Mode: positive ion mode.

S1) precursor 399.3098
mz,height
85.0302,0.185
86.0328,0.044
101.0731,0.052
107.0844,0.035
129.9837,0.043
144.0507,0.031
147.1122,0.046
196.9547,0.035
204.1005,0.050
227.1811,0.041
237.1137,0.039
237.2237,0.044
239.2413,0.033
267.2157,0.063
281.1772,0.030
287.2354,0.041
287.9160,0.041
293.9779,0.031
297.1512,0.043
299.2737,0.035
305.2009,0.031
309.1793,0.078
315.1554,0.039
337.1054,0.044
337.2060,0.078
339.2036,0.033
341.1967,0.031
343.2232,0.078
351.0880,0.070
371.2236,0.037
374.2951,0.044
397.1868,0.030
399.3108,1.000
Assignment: Ion formula probably C21H44NaO5+. This ion alone may not settle the call. It comes off at 6.5 min.

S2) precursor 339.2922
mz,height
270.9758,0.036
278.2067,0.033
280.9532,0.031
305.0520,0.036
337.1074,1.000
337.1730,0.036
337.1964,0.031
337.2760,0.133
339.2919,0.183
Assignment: Ion formula probably C21H39O3+. This scan alone may not settle the call. Some main peaks are unassigned, so the spectrum may be mixed. It comes off at 7.4 min.

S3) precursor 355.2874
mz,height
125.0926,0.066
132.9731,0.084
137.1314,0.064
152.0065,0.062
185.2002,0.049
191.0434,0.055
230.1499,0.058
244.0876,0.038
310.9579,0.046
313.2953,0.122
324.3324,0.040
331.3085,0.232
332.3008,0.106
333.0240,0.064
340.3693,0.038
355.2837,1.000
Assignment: Ion formula probably C21H39O4+. This scan alone may not settle the call. It comes off at 6.6 min.

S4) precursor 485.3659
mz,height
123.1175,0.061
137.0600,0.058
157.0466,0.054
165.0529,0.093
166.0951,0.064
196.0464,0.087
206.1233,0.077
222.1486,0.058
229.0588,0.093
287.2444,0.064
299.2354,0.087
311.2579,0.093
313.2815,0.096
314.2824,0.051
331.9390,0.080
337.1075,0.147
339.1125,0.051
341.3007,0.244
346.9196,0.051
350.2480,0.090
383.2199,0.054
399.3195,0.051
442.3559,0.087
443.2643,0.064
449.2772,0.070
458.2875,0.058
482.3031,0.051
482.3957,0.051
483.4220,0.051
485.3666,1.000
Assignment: Ion formula probably C31H49O4+. This scan alone may not settle the call. It comes off at 7.3 min.

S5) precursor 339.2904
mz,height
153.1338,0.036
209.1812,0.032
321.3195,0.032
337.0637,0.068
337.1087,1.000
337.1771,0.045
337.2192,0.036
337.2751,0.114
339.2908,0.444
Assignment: Ion formula probably C21H39O3+. This scan alone may not settle the call. Some main peaks are unassigned, so the spectrum may be mixed. It comes off at 7.4 min.

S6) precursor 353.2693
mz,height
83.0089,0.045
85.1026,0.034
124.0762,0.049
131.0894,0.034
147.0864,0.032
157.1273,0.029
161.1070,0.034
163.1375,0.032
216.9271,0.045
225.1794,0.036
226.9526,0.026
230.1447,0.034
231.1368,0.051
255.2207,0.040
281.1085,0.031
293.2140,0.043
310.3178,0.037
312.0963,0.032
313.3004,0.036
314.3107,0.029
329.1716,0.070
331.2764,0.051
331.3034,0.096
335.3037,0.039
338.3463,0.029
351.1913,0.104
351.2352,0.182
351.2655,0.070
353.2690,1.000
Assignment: Ion formula probably C21H37O4+. This scan alone may not settle the call. It comes off at 7.0 min.

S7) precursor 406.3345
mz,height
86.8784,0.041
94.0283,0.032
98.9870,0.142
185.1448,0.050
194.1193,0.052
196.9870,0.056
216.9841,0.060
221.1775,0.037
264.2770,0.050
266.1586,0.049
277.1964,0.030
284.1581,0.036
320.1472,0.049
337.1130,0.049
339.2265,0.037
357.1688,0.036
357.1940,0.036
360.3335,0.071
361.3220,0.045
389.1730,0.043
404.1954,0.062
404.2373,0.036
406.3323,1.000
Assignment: Ion formula probably C25H44NO3+. This scan alone may not settle the call. It comes off at 7.6 min.

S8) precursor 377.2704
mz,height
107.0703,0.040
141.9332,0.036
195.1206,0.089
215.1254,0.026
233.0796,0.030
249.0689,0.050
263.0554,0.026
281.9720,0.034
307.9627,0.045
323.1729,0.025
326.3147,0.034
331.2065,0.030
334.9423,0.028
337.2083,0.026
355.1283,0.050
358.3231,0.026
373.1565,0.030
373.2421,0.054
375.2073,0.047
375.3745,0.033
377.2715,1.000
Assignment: Ion formula probably C23H37O4+. This scan alone may not settle the call. It comes off at 6.8 min.

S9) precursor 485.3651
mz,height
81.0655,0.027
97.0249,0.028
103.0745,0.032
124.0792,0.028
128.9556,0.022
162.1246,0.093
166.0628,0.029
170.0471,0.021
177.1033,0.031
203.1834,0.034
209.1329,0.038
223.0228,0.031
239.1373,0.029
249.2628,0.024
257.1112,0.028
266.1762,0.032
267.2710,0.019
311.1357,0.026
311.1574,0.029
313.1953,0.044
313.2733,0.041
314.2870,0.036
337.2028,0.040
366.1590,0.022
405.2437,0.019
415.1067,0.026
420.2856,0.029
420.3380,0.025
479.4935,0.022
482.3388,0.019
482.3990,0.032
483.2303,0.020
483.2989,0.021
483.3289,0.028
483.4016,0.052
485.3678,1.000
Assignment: Ion formula probably C31H49O4+. This scan alone may not settle the call. It comes off at 7.3 min.

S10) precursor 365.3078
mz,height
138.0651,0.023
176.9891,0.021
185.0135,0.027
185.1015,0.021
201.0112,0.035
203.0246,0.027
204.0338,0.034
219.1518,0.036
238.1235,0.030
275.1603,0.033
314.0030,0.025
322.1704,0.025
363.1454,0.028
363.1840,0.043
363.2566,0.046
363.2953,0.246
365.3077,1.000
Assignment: Ion formula probably C23H41O3+. This scan alone may not settle the call. It comes off at 7.5 min.

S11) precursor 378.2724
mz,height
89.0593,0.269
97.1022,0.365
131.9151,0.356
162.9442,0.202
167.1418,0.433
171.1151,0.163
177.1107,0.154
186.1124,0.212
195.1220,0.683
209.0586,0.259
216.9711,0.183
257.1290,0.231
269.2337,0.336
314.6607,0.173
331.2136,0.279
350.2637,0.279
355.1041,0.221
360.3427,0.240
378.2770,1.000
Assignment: Ion formula probably C23H37O4+. The selected precursor is its M+1 isotope peak. It comes off at 6.7 min.

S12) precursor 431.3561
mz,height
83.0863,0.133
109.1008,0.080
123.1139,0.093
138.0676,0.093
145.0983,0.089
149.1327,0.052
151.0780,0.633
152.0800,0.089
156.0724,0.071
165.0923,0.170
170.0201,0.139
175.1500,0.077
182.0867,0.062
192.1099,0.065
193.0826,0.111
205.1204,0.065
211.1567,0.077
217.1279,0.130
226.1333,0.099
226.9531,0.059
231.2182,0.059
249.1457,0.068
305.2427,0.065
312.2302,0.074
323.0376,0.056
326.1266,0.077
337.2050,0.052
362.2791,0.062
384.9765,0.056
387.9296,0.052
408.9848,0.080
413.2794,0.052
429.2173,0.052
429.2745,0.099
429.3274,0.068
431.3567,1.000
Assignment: Ion formula probably C28H47O3+. This scan alone may not settle the call. It comes off at 6.7 min.

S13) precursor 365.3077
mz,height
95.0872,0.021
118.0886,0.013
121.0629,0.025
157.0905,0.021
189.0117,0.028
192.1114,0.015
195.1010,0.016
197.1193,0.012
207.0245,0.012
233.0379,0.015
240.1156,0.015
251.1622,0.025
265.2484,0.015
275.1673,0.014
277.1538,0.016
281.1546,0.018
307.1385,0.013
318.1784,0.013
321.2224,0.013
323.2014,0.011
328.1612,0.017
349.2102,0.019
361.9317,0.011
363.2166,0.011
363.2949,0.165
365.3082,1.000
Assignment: Ion formula probably C23H41O3+. This scan alone may not settle the call. It comes off at 7.5 min.

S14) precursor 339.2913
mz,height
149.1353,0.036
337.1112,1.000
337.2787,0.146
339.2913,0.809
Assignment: Ion formula probably C21H39O3+. This scan alone may not settle the call. It comes off at 7.4 min.

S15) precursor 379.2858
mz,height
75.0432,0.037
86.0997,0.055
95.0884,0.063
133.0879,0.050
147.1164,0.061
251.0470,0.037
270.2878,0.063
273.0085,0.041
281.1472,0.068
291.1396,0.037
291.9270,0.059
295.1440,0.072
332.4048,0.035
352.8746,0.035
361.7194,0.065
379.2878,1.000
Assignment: Ion formula probably C23H39O4+. This scan alone may not settle the call. It comes off at 7.1 min.

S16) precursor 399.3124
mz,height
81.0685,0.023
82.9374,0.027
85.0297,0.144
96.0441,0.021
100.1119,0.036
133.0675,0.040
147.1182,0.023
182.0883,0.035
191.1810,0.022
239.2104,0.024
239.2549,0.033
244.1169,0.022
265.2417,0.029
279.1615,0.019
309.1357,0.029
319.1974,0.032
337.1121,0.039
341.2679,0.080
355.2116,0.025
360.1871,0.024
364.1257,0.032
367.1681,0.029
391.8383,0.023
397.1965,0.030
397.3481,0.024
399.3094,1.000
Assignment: Ion formula probably C21H44NaO5+. This ion alone may not settle the call. It comes off at 6.6 min.

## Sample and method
Organism or sample type: Homo sapiens
Instrument: impact
Extract: ethanol-water (9:1)
Time: day 6
Material: feces
Method: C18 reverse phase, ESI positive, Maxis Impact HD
Clinical group: healthy
Project: Malawi Legume Study
Tags: Stool, metabolomics
